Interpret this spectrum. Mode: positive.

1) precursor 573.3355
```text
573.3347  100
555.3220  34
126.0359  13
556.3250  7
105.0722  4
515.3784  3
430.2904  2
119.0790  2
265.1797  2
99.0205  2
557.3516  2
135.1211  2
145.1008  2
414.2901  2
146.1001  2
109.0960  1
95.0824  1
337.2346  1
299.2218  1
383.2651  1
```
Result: Precursor loses H2O to 555.3220. Fragments with one fitting formula: 145.1008 C11H13+. Observed at 20.1 min.

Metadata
Species: Bacteria (unidentified marine isolate)
MS platform: micrOTOF-Q II
Study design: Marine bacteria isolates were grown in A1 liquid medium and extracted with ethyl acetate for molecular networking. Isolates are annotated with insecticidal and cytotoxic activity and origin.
Method: C18 reverse phase, ESI positive, micrOTOF-Q II
Medium: A1 liquid medium
Material: bacterial culture extract
Extract: ethyl acetate
Insecticidal activity class: C
Dataset: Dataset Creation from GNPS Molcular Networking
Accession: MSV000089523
